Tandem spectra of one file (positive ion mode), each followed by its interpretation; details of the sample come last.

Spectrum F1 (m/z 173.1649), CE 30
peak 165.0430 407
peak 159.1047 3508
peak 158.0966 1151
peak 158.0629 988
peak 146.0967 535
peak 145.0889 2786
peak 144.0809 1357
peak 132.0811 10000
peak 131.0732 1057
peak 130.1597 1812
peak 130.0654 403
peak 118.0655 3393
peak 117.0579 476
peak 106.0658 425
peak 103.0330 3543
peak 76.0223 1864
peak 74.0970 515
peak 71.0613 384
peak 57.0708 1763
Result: Ion formula probably C9H21N2O+. The call may need more than this one scan. Much of the strong signal is not assigned to this ion. The spectrum may be mixed. tR 12.5 min.

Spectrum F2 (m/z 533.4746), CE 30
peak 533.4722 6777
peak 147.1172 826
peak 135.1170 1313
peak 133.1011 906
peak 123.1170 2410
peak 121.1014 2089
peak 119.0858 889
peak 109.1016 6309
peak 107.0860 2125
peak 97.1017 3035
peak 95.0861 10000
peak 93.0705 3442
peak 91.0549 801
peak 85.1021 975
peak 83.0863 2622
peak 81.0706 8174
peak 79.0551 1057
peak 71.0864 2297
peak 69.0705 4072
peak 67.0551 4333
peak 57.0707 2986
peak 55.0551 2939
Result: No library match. Candidate ion formulas, none certain: C35H65OS+ (100% of fragment height). Under C35H65OS+: fragments: 147.1172 C11H15+, 135.1170 C10H15+, 133.1011 C10H13+, 123.1170 C9H15+, 121.1014 C9H13+, 119.0858 C9H11+, 109.1016 C8H13+, 107.0860 C8H11+, 97.1017 C7H13+, 95.0861 C7H11+, 93.0705 C7H9+, 91.0549 C7H7+, 85.1021 C6H13+, 83.0863 C6H11+, 81.0706 C6H9+, 79.0551 C6H7+, 71.0864 C5H11+, 69.0705 C5H9+, 67.0551 C5H7+, 57.0707 C4H9+, 55.0551 C4H7+. tR 12.6 min.

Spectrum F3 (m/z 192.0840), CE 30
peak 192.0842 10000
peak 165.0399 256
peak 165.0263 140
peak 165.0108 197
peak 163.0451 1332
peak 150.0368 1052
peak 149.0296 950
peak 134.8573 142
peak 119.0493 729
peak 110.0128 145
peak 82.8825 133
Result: Ion formula C11H14NS+; adduct and structure open. This scan alone may not settle the call. tR 12.6 min.

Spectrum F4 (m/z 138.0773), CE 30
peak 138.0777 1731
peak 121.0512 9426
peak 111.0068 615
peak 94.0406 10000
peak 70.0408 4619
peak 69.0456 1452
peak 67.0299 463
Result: Likely formula C5H7N5 ([M+H]+, ion C5H8N5+). The spectrum may be mixed. tR 12.7 min.
Annotated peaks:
  67.0299 C3H3N2+ (C2H5N3 lost)
  69.0456 C3H5N2+ (C2H3N3 lost)
  94.0406 C4H4N3+ (CH4N2 lost)
  121.0512 C5H5N4+ (NH3 lost)
  138.0777 C5H8N5+ precursor

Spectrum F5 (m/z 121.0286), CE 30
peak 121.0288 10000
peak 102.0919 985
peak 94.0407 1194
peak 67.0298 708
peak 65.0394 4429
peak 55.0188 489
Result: Ion formula C7H5O2+; adduct and structure open. This scan alone may not settle the call. tR 12.6 min.
Chance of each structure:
  Salicylic acid, O=C(O)c1ccccc1O as [M+H-H2O]+ 30%
  cyclopenta[b]furan-4-one, O=C1C=Cc2occc21 as [M+H]+ 8%
  8-oxabicyclo[3.2.1]octa-1(7),3,5-trien-2-one, O=c1ccc2ccc1o2 as [M+H]+ 6%
  O=C1C=Cc2cocc21 as [M+H]+ (in silico) 3%
  not listed 53%
Annotated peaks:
  55.0188 C3H3O+ (C4H2O lost)
  65.0394 C5H5+ (C2O2 lost)
  121.0288 C7H5O2+ precursor

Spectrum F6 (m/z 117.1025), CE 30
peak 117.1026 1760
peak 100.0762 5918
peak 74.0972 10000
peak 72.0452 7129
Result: Likely 1,1-diethylurea, CCN(CC)C(N)=O (C5H12N2O, [M+H]+). Class: Organic carbonic acids and derivatives. tR 12.5 min.
Chance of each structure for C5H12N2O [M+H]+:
  1,1-diethylurea, CCN(CC)C(N)=O 75%
  not listed 25%
Annotated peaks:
  72.0452 C3H6NO+ (C2H7N lost)
  74.0972 C4H12N+ (HNCO lost)
  100.0762 C5H10NO+ (NH3 lost)
  117.1026 C5H13N2O+ precursor

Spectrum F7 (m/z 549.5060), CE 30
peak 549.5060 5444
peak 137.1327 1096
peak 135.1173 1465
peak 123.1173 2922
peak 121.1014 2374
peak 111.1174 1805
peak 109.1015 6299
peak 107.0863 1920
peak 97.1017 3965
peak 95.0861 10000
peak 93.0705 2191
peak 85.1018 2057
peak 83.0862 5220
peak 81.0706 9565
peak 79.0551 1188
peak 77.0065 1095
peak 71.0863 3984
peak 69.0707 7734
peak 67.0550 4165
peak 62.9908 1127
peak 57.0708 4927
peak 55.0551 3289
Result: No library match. Candidate ion formulas, none certain: C36H69OS+ (100% of fragment height). Fragments with one fitting formula: 137.1327 C10H17+, 135.1173 C10H15+, 123.1173 C9H15+, 121.1014 C9H13+, 111.1174 C8H15+, 109.1015 C8H13+, 107.0863 C8H11+, 97.1017 C7H13+, 95.0861 C7H11+, 93.0705 C7H9+, 85.1018 C6H13+, 83.0862 C6H11+, 81.0706 C6H9+, 79.0551 C6H7+, 71.0863 C5H11+, 69.0707 C5H9+, 67.0550 C5H7+, 57.0708 C4H9+, 55.0551 C4H7+. tR 12.5 min.

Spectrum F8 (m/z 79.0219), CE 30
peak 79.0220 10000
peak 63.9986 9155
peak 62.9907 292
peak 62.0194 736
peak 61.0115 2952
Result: Ion formula probably C2H7OS+. tR 12.5 min.
Chance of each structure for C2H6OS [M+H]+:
  Dimethyl sulfoxide, C[S+](C)[O-] 41%
  2-Mercaptoethanol, OCCS 4%
  not listed 55%
Annotated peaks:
  61.0115 C2H5S+ (H2O lost)
  79.0220 C2H7OS+ precursor

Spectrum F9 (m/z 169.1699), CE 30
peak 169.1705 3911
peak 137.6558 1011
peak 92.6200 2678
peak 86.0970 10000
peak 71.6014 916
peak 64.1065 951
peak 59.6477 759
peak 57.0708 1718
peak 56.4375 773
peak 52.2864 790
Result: Likely formula C10H20N2 ([M+H]+, ion C10H21N2+). Class: Organonitrogen compounds. tR 12.4 min.
Annotated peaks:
  57.0708 C4H9+ (C6H12N2 lost)
  86.0970 C5H12N+ (C5H9N lost)
  169.1705 C10H21N2+ precursor

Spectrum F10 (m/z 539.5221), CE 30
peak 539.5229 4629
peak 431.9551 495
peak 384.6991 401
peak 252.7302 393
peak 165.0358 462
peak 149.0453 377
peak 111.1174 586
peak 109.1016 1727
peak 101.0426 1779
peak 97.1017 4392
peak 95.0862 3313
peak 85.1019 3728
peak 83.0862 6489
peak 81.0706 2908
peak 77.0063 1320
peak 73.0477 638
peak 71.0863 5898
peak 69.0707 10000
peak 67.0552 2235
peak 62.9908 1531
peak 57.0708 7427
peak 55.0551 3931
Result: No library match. No formula scored well. Fragments with one fitting formula: 111.1174 C8H15+, 109.1016 C8H13+, 97.1017 C7H13+, 95.0862 C7H11+, 85.1019 C6H13+, 83.0862 C6H11+, 81.0706 C6H9+, 71.0863 C5H11+, 69.0707 C5H9+, 67.0552 C5H7+. tR 12.5 min.

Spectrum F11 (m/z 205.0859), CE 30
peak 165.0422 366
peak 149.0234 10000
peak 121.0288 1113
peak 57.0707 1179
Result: [M+H-H2O]+ of C12H14O4; probably Monobutyl phthalate, CCCCOC(=O)c1ccccc1C(=O)O or a near isomer. Class: Benzene and substituted derivatives. tR 12.5 min.
Chance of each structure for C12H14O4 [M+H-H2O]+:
  Monobutyl phthalate, CCCCOC(=O)c1ccccc1C(=O)O 41%
  not listed 59%
Annotated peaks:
  57.0707 C4H9+ (C8H4O3 lost)
  121.0288 C7H5O2+ (C5H8O lost)
  149.0234 C8H5O3+ (C4H8 lost)

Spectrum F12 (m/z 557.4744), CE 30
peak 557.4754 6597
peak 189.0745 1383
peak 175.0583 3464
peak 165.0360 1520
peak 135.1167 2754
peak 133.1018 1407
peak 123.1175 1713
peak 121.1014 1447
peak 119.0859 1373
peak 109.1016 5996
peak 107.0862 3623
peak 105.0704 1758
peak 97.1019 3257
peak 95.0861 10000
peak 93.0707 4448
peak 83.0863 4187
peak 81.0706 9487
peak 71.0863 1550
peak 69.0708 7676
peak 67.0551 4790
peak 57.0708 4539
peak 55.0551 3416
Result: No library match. No formula scored well. Fragments with one fitting formula: 133.1018 C10H13+, 123.1175 C9H15+, 121.1014 C9H13+, 119.0859 C9H11+, 109.1016 C8H13+, 107.0862 C8H11+, 105.0704 C8H9+, 97.1019 C7H13+, 95.0861 C7H11+, 93.0707 C7H9+, 83.0863 C6H11+, 81.0706 C6H9+, 71.0863 C5H11+, 67.0551 C5H7+, 55.0551 C4H7+. tR 12.5 min.

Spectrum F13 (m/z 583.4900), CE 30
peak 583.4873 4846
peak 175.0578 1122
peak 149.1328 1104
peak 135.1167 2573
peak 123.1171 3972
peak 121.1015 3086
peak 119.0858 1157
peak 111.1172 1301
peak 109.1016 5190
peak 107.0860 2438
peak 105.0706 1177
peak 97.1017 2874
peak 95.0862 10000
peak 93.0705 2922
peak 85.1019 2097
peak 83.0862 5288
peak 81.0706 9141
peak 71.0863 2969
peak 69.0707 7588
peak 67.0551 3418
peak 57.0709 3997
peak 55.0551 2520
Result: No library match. No formula scored well. Fragments with one fitting formula: 149.1328 C11H17+, 123.1171 C9H15+, 121.1015 C9H13+, 119.0858 C9H11+, 111.1172 C8H15+, 109.1016 C8H13+, 107.0860 C8H11+, 105.0706 C8H9+, 97.1017 C7H13+, 95.0862 C7H11+, 93.0705 C7H9+, 85.1019 C6H13+, 83.0862 C6H11+, 81.0706 C6H9+, 71.0863 C5H11+, 69.0707 C5H9+, 67.0551 C5H7+, 55.0551 C4H7+. tR 12.5 min.

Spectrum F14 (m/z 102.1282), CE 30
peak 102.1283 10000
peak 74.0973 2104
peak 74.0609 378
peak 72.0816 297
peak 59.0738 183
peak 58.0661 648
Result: Likely Triethylamine, CCN(CC)CC (C6H15N, [M+H]+). Class: Organonitrogen compounds. tR 12.5 min.
Chance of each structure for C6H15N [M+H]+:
  Triethylamine, CCN(CC)CC 76%
  not listed 24%
Annotated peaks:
  58.0661 C3H8N+ (C3H8 lost)
  72.0816 C4H10N+ (C2H6 lost)
  74.0973 C4H12N+ (C2H4 lost)
  102.1283 C6H16N+ precursor

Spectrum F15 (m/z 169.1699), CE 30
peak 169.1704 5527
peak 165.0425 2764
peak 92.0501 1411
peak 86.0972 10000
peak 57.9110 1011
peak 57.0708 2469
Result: Likely formula C10H20N2 ([M+H]+, ion C10H21N2+). Class: Organonitrogen compounds. tR 12.5 min.
Annotated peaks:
  57.0708 C4H9+ (C6H12N2 lost)
  86.0972 C5H12N+ (C5H9N lost)
  169.1704 C10H21N2+ precursor

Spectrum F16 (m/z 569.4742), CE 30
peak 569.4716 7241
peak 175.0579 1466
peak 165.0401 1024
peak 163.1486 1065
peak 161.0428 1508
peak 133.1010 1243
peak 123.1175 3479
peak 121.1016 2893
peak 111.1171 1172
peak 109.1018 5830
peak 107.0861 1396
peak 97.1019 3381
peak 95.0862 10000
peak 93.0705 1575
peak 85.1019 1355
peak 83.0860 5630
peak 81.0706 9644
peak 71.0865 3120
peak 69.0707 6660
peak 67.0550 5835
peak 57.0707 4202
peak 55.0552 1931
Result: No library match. No formula scored well. Fragments with one fitting formula: 163.1486 C12H19+, 123.1175 C9H15+, 121.1016 C9H13+, 111.1171 C8H15+, 109.1018 C8H13+, 107.0861 C8H11+, 97.1019 C7H13+, 95.0862 C7H11+, 93.0705 C7H9+, 85.1019 C6H13+, 83.0860 C6H11+, 81.0706 C6H9+, 71.0865 C5H11+, 69.0707 C5H9+, 67.0550 C5H7+, 57.0707 C4H9+. tR 12.4 min.

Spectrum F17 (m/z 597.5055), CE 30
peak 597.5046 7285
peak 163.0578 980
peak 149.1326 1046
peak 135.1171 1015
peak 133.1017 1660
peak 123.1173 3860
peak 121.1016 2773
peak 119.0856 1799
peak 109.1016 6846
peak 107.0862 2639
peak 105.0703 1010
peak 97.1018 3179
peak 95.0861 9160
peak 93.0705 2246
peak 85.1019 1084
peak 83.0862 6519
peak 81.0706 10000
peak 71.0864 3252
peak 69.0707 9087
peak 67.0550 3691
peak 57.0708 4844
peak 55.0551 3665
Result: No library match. No formula scored well. Fragments with one fitting formula: 149.1326 C11H17+, 135.1171 C10H15+, 133.1017 C10H13+, 123.1173 C9H15+, 121.1016 C9H13+, 119.0856 C9H11+, 109.1016 C8H13+, 107.0862 C8H11+, 105.0703 C8H9+, 97.1018 C7H13+, 95.0861 C7H11+, 93.0705 C7H9+, 85.1019 C6H13+, 83.0862 C6H11+, 81.0706 C6H9+, 71.0864 C5H11+, 69.0707 C5H9+, 67.0550 C5H7+, 57.0708 C4H9+. tR 12.5 min.

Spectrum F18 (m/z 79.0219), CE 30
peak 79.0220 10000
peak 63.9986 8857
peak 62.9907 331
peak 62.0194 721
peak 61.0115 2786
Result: Ion formula probably C2H7OS+. tR 12.7 min.
Chance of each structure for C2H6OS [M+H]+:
  Dimethyl sulfoxide, C[S+](C)[O-] 41%
  2-Mercaptoethanol, OCCS 4%
  not listed 55%
Annotated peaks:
  61.0115 C2H5S+ (H2O lost)
  79.0220 C2H7OS+ precursor

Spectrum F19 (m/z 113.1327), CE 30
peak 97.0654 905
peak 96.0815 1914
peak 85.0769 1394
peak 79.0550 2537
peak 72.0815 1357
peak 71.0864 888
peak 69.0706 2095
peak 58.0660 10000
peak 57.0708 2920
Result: Ion formula probably C8H17+. The call may need more than this one scan. Much of the strong signal is not assigned to this ion. The spectrum may be mixed. tR 12.6 min.

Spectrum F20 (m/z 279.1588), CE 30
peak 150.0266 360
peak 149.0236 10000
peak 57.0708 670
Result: Tentatively Dibutyl phthalate, CCCCOC(=O)c1ccccc1C(=O)OCCCC or a related isomer (C16H22O4, [M+H]+). Class: Benzene and substituted derivatives. tR 12.6 min.
Chance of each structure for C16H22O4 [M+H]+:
  Dibutyl phthalate, CCCCOC(=O)c1ccccc1C(=O)OCCCC 68%
  Diisobutyl phthalate, CC(C)COC(=O)c1ccccc1C(=O)OCC(C)C 9%
  not listed 23%
Annotated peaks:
  57.0708 C4H9+
  149.0236 C8H5O3+ (C8H18O lost)

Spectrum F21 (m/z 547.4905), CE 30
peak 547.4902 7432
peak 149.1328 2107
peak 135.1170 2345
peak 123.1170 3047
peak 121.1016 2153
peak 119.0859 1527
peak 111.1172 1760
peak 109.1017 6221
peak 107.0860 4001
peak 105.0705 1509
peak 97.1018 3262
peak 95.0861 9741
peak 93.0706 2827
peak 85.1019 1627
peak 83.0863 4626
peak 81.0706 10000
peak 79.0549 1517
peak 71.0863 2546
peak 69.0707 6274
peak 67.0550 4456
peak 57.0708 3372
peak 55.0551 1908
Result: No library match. Candidate ion formulas, none certain: C36H67OS+ (95% of fragment height). Fragments with one fitting formula: 149.1328 C11H17+, 135.1170 C10H15+, 123.1170 C9H15+, 121.1016 C9H13+, 119.0859 C9H11+, 111.1172 C8H15+, 109.1017 C8H13+, 107.0860 C8H11+, 105.0705 C8H9+, 97.1018 C7H13+, 95.0861 C7H11+, 93.0706 C7H9+, 85.1019 C6H13+, 83.0863 C6H11+, 81.0706 C6H9+, 79.0549 C6H7+, 71.0863 C5H11+, 69.0707 C5H9+, 67.0550 C5H7+, 55.0551 C4H7+. tR 12.5 min.

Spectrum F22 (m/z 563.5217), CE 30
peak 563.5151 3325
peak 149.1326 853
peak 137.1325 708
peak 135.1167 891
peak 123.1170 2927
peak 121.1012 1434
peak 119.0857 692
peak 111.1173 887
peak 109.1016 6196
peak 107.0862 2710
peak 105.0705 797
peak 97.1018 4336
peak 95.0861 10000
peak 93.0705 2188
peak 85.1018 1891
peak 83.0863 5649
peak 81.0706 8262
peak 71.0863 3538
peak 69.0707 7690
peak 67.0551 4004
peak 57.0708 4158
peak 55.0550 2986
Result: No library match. Candidate ion formulas, none certain: C37H71OS+ (97% of fragment height). Fragments with one fitting formula: 149.1326 C11H17+, 137.1325 C10H17+, 123.1170 C9H15+, 121.1012 C9H13+, 119.0857 C9H11+, 111.1173 C8H15+, 109.1016 C8H13+, 107.0862 C8H11+, 105.0705 C8H9+, 97.1018 C7H13+, 95.0861 C7H11+, 93.0705 C7H9+, 85.1018 C6H13+, 83.0863 C6H11+, 81.0706 C6H9+, 71.0863 C5H11+, 69.0707 C5H9+, 67.0551 C5H7+, 57.0708 C4H9+, 55.0550 C4H7+. tR 12.5 min.

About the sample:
Organism or sample type: Homo sapiens
Instrument: Thermo Q Exactive Orbitrap
Strain: 5637 bladder cancer cell line
Time: 24 h
Material: cultured cells
Method: positive mode, reversed phase
Treatment: normoxia (control)
Run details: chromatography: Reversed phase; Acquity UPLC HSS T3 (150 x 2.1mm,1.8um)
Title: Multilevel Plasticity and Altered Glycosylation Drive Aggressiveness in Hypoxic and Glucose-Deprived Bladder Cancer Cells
